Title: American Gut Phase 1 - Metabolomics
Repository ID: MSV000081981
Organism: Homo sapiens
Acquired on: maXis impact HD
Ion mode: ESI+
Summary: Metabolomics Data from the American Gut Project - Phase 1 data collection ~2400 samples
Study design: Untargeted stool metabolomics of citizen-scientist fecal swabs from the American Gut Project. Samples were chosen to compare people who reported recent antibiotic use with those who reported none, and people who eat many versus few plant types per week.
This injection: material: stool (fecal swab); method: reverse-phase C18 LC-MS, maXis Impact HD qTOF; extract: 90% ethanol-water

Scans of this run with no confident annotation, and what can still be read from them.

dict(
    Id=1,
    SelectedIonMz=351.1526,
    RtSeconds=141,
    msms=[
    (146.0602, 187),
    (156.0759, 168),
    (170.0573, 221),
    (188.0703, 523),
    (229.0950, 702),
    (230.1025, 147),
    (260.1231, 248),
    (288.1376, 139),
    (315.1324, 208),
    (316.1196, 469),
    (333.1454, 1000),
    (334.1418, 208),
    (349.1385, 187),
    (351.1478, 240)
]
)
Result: No confident formula. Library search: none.

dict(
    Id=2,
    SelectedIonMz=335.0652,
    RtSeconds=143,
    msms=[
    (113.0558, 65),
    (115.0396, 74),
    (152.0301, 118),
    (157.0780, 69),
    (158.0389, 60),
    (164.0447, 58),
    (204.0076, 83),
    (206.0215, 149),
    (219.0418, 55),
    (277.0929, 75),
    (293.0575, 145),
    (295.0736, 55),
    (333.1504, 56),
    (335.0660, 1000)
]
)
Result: Ion C13H16N2NaO5S+, likely [M+Na]+ of C13H16N2O5S; structure open. This ion alone may not settle the call. Estimated probability 0.71.
Fragment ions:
  335.0660 precursor
  295.0736 C13H15N2O4S+ loss of HNaO
  293.0575 C13H13N2O4S+ loss of H3NaO
  219.0418 C7H11N2O4S+
  204.0076 C8H7NNaO2S+
  157.0780 C7H13N2S+
  152.0301 C5H7NNaO3+
  115.0396 C6H6NNa+•
  113.0558 C4H10NaO2+

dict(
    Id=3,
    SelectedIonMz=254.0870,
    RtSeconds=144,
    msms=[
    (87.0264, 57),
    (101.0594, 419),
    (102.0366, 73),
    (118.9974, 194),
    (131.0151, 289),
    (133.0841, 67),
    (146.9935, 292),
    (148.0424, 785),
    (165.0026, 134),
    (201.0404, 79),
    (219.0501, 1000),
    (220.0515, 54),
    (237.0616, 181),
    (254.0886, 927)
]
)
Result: Precursor loses H2O + NH3 to 219.0501. Candidate ion formulas, none certain: C9H20NO3S2+ 0.15. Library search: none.

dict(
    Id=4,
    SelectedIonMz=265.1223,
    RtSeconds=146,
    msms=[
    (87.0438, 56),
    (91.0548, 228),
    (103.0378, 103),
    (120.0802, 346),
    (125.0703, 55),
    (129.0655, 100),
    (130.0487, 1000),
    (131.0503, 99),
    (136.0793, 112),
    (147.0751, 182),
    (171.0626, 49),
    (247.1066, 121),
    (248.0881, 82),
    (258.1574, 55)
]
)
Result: Precursor loses C5H7NO3 to 136.0793. Fragments with one fitting formula: 147.0751 C5H11N2O3+, 130.0487 C5H8NO3+, 120.0802 C8H10N+, 103.0378 C4H7O3+, 91.0548 C7H7+, 87.0438 C4H7O2+. Often a marker: 120.0802 (phenylalanine immonium), 91.0548 (benzyl or tropylium); isomers are possible. No confident formula. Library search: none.

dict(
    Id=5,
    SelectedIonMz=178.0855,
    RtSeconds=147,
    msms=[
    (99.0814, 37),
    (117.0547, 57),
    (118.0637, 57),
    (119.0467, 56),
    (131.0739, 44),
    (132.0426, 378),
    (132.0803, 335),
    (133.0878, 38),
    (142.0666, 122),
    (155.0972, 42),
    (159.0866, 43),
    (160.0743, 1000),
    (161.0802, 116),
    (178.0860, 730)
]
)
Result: Ion formula probably C10H12NO2+. A better scan would help confirm this. Estimated probability 0.83.
Possible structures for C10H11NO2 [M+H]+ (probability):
  6% N-methyl-2-oxo-3-phenylpropanamide, CNC(=O)C(=O)Cc1ccccc1
  5% 2-(1H-indol-3-yl)ethane-1,1-diol, OC(O)Cc1c[nH]c2ccccc12
  89% other
Fragment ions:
  178.0860 precursor
  160.0743 C10H10NO+ loss of H2O
  132.0803 C9H10N+ loss of CH2O2
  118.0637 C8H8N+ loss of C2H4O2

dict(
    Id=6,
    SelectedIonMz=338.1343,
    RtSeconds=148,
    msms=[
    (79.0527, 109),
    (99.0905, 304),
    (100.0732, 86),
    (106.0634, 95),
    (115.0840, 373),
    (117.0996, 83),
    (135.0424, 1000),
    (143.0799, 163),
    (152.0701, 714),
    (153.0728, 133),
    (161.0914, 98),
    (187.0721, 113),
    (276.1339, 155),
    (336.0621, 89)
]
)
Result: Ion C15H20N3O6+, likely [M+H]+ of C15H19N3O6; structure open. Estimated probability 0.82.
Fragment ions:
  276.1339 C14H18N3O3+ loss of CH2O3
  187.0721 C10H9N3O+•
  161.0914 C6H13N2O3+
  152.0701 C8H10NO2+
  143.0799 C6H11N2O2+
  99.0905 C5H11N2+

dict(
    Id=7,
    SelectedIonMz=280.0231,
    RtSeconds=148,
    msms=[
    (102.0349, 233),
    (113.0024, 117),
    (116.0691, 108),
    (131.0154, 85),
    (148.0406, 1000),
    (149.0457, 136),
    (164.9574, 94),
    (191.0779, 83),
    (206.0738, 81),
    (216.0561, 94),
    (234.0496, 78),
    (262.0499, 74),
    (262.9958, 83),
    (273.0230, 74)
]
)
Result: Fragments with one fitting formula: 116.0691 C5H10NO2+. No confident formula. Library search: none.

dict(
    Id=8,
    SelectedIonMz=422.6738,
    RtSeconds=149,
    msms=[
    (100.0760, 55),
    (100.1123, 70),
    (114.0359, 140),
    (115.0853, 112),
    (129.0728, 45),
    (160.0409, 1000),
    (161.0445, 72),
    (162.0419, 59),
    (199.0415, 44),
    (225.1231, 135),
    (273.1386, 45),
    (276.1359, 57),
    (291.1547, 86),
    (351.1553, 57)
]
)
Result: Fragments with one fitting formula: 115.0853 C5H11N2O+, 100.1123 C6H14N+, 100.0760 C5H10NO+. No confident formula. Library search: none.

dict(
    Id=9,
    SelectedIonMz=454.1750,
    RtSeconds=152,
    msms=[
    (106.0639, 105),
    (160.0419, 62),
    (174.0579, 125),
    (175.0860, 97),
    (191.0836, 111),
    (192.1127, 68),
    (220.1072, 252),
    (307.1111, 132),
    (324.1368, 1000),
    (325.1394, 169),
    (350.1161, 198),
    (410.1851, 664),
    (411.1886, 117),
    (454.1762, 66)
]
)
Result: Ion C19H28N5O6S+, likely [M+H]+ of C19H27N5O6S; structure open. Estimated probability 0.81.
Fragment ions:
  454.1762 precursor
  410.1851 C18H28N5O4S+ loss of CO2
  350.1161 C16H20N3O4S+
  324.1368 C15H22N3O3S+
  307.1111 C15H19N2O3S+
  220.1072 C11H14N3O2+
  192.1127 C10H14N3O+
  175.0860 C10H11N2O+
  174.0579 C7H12NO2S+
  160.0419 C6H10NO2S+
  106.0639 C7H8N+

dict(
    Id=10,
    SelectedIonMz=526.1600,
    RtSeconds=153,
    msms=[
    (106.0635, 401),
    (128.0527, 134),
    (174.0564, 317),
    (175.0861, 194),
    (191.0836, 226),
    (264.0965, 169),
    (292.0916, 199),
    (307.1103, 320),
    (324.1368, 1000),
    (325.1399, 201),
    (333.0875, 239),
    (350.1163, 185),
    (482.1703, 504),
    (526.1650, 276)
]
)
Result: Ion formula probably C21H28N5O9S+. Estimated probability 0.63.
Fragment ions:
  482.1703 C20H28N5O7S+ loss of CO2
  333.0875 C16H17N2O4S+
  264.0965 C12H14N3O4+
  175.0861 C10H11N2O+
  128.0527 C6H10NS+

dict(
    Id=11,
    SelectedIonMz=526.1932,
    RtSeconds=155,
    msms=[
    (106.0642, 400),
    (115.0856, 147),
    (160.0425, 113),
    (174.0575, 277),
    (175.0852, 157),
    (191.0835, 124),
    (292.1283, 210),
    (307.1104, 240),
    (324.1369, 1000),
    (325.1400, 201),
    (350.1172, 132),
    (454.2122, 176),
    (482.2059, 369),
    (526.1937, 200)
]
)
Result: Fragments with one fitting formula: 115.0856 C5H11N2O+, 106.0642 C7H8N+. No confident formula. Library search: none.

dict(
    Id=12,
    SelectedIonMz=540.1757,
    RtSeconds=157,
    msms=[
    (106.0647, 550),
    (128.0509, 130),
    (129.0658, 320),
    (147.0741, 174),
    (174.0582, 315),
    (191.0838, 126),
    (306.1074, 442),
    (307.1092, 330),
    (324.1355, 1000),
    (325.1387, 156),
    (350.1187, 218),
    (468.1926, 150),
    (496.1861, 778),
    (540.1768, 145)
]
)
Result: Fragments with one fitting formula: 106.0647 C7H8N+. No confident formula. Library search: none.

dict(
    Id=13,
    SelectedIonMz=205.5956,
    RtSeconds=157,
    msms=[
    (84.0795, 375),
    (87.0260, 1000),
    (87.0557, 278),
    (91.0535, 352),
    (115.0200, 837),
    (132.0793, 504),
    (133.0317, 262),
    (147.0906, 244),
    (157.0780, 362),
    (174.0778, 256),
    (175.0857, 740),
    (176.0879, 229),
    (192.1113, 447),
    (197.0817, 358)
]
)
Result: No confident formula. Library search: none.

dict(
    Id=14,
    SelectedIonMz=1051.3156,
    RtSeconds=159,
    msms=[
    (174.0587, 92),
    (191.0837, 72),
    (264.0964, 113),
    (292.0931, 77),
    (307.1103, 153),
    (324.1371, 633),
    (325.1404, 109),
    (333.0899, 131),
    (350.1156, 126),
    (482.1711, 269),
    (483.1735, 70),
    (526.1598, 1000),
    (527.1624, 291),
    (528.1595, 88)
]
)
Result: Ion formula probably C42H55N10O18S2+. Estimated probability 0.81.

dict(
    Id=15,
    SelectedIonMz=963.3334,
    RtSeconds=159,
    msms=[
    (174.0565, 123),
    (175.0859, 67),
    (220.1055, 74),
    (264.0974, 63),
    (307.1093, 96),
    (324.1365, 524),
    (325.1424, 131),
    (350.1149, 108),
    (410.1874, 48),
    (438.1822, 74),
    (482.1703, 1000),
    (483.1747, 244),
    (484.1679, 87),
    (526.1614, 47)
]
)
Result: Ion formula probably C40H55N10O14S2+. This ion alone may not settle the call. Estimated probability 0.61.
Fragment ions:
  175.0859 C10H11N2O+
  174.0565 C7H12NO2S+

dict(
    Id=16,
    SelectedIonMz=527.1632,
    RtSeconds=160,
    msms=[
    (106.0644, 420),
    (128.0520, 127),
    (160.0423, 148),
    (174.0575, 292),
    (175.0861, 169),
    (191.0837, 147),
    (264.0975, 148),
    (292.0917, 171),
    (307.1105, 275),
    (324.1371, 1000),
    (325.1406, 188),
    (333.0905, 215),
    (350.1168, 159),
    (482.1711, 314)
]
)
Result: Fragments with one fitting formula: 106.0644 C7H8N+. No confident formula. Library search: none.

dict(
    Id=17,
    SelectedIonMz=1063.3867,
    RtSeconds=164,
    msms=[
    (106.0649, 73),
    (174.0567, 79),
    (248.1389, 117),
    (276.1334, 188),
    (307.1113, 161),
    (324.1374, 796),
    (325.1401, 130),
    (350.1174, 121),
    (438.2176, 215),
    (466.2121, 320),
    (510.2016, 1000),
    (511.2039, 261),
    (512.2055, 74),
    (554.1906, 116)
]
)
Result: Fragments with one fitting formula: 106.0649 C7H8N+. No confident formula. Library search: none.

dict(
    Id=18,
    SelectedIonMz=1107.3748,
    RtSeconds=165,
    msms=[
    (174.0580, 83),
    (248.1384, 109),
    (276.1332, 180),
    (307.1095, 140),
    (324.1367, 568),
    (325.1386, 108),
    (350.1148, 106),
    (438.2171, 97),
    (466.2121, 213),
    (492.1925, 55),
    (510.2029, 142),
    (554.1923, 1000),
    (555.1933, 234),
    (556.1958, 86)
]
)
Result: Ion formula probably C46H63N10O18S2+. This ion alone may not settle the call. Estimated probability 0.71.
Fragment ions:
  174.0580 C7H12NO2S+

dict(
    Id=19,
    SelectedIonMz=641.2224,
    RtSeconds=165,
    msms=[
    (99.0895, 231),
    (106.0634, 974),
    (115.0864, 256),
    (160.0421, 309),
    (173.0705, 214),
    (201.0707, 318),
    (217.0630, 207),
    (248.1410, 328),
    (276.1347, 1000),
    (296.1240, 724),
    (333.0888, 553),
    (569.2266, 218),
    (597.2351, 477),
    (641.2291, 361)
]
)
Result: Fragments with one fitting formula: 115.0864 C5H11N2O+. No confident formula. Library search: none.

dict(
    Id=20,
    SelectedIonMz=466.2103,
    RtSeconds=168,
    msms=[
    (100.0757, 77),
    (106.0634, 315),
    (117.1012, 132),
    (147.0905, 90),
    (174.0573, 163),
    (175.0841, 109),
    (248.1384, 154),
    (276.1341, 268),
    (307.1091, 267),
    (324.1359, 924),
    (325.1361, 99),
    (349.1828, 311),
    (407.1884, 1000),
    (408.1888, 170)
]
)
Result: Fragments with one fitting formula: 147.0905 C9H11N2+, 117.1012 C5H13N2O+, 100.0757 C5H10NO+. No confident formula. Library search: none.

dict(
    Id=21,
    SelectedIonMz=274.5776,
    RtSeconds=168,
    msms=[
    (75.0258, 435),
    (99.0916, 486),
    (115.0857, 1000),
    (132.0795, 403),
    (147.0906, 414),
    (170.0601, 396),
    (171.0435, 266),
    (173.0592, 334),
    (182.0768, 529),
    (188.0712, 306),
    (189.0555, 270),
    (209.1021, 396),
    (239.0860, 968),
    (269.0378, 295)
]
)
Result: No confident formula. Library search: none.

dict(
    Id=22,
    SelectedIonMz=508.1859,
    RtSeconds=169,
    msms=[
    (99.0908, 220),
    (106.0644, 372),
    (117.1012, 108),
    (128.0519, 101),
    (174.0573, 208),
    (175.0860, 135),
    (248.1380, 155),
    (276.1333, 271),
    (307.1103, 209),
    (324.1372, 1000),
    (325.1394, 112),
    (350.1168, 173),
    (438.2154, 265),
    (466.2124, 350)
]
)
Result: Fragments with one fitting formula: 117.1012 C5H13N2O+, 106.0644 C7H8N+, 99.0908 C5H11N2+. No confident formula. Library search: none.

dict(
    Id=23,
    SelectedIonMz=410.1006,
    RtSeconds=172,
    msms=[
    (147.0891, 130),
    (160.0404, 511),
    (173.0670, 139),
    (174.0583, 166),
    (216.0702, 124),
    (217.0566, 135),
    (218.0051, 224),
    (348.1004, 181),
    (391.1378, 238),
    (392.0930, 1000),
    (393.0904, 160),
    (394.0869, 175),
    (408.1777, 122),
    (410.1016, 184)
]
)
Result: Candidate ion formulas, none certain: C20H19F3NO3S+ 0.14. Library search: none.

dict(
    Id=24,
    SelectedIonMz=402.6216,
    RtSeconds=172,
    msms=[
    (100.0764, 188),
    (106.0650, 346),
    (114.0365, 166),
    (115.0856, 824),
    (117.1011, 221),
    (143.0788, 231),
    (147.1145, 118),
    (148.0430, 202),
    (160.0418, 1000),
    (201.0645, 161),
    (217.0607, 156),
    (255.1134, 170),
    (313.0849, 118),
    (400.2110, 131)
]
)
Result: Fragments with one fitting formula: 117.1011 C5H13N2O+, 115.0856 C5H11N2O+, 106.0650 C7H8N+. No confident formula. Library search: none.

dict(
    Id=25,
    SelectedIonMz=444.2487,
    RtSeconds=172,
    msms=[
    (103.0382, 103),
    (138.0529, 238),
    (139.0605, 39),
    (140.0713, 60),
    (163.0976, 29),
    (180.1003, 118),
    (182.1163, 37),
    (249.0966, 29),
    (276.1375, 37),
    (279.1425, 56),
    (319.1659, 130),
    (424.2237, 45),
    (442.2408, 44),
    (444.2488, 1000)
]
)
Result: Fragments with one fitting formula: 103.0382 C4H7O3+. No confident formula. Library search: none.

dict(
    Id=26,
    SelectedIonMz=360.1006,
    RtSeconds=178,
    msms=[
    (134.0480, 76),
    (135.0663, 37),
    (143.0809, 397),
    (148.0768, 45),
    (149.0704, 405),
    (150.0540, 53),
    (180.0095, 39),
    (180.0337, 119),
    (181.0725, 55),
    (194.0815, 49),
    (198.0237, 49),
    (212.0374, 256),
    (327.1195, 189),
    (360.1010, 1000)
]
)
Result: [M+H]+ of C17H17N3O4S, probably Omeprazole sulfide 5-carboxylic acid, COc1ccc2nc(SCc3ncc(C(=O)O)c(OC)c3C)[nH]c2c1. Estimated probability 0.79.
Possible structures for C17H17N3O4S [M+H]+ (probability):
  79% Omeprazole sulfide 5-carboxylic acid, COc1ccc2nc(SCc3ncc(C(=O)O)c(OC)c3C)[nH]c2c1
  3% COC(=O)c1c[nH]c(CSc2nc3ccc(OC)cc3[nH]2)c(C)c1=O (in silico)
  18% other
Fragment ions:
  327.1195 C17H17N3O4+•
  212.0374 C9H10NO3S+ (*SCc1ncc(C(=O)O)c(OC)c1C)
  198.0237 C11H6N2S+•
  181.0725 C9H11NO3+•
  180.0337 C8H8N2OS+•
  180.0095 C8H6NO2S+
  150.0540 C8H8NO2+
  149.0704 C8H9N2O+ (*c1nc2ccc(OC)cc2[nH]1)
  143.0809 C6H11N2O2+

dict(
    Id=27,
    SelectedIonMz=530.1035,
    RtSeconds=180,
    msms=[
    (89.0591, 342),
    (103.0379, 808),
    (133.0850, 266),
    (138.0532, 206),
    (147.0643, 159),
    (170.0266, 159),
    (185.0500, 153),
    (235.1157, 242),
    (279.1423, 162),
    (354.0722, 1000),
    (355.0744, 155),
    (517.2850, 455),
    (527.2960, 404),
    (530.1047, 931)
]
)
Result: Fragments with one fitting formula: 103.0379 C4H7O3+, 89.0591 C4H9O2+. Often a marker: 89.0591 (polyethylene glycol unit); isomers are possible. No confident formula. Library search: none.

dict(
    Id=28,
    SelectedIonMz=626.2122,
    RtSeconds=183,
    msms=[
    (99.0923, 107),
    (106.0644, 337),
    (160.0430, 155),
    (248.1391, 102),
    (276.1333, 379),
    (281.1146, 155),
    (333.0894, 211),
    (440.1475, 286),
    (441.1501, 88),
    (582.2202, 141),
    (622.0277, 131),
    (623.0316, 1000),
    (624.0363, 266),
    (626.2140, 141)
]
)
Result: Precursor loses CO2 to 582.2202. Fragments with one fitting formula: 106.0644 C7H8N+. No confident formula. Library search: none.

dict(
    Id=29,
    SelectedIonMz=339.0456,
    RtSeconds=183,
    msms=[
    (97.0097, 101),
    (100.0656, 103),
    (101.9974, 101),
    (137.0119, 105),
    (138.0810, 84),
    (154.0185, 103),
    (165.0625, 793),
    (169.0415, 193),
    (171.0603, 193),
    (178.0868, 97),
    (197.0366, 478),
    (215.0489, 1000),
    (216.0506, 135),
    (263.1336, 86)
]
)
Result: No confident formula. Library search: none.
